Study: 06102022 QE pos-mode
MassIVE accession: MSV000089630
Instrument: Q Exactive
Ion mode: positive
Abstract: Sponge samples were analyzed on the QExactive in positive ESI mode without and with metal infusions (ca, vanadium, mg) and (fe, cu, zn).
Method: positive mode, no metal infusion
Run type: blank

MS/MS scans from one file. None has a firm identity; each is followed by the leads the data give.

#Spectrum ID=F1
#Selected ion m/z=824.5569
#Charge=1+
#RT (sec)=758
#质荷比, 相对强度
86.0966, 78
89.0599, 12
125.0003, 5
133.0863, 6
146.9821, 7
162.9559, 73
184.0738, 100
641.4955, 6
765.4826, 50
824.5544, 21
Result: Precursor loses C3H9N to 765.4826. Formula: undetermined. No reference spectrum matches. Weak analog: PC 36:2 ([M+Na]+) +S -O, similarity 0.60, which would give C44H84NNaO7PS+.

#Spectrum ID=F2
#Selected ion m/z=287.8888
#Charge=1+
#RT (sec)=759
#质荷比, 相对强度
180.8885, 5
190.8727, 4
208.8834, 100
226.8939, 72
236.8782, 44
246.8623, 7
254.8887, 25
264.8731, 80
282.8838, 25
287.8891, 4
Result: Likely inorganic or metal-containing ion.

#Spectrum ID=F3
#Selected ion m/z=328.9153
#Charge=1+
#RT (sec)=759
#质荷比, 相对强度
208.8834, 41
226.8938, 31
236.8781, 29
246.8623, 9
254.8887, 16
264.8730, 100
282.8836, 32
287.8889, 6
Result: Likely inorganic or metal-containing ion.

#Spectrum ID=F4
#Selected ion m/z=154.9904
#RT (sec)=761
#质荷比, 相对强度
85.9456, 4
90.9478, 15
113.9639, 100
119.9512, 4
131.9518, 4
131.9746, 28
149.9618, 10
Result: Likely inorganic or metal-containing ion.

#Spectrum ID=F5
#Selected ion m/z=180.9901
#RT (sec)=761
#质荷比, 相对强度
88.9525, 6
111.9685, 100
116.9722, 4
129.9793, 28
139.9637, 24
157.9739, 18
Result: Likely inorganic or metal-containing ion.

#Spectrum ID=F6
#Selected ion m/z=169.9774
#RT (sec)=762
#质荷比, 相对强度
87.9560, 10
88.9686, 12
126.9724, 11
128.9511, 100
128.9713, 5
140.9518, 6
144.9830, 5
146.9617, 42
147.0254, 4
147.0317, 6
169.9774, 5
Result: Likely inorganic or metal-containing ion.

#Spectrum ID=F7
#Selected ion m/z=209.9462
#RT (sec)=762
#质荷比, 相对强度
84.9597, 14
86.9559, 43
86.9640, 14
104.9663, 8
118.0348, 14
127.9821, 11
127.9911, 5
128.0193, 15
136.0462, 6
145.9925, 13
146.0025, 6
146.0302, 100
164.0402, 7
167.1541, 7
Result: Likely inorganic or metal-containing ion. This scan alone may not settle the call.

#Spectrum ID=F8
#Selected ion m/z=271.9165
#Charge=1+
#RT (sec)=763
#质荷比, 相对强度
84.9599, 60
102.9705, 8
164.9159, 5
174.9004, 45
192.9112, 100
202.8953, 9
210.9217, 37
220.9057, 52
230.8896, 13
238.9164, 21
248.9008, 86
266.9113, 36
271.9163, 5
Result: Likely inorganic or metal-containing ion.

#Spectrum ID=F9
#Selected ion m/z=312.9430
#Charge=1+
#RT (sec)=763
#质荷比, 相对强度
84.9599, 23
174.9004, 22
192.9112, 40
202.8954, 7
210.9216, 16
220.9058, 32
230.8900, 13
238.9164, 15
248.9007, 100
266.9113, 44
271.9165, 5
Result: Likely inorganic or metal-containing ion.

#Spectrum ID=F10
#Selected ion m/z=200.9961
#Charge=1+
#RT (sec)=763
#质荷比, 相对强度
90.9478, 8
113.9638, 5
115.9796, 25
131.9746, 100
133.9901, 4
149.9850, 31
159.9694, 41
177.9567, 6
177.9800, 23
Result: Likely inorganic or metal-containing ion.

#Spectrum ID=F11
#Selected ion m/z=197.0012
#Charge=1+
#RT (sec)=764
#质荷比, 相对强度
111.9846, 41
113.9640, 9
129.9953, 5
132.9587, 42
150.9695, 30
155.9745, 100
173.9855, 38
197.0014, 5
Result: Likely inorganic or metal-containing ion.

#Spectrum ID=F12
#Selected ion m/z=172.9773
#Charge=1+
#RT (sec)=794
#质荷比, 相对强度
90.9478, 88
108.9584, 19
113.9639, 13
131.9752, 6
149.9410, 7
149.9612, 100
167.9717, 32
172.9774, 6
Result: Likely inorganic or metal-containing ion.

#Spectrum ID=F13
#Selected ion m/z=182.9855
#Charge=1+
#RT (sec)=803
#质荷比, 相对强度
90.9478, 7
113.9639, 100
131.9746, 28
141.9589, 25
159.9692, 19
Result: Likely inorganic or metal-containing ion.

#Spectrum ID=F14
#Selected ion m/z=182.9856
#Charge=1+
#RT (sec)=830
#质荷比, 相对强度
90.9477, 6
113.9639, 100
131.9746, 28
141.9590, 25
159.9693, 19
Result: Likely inorganic or metal-containing ion.

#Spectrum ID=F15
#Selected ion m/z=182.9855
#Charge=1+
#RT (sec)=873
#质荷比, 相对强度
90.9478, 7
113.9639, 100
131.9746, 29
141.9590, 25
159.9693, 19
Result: Likely inorganic or metal-containing ion.

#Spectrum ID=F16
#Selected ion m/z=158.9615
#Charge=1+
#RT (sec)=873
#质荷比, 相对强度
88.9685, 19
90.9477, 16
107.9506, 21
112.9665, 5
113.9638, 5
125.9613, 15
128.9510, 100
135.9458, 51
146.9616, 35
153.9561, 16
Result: Likely inorganic or metal-containing ion.
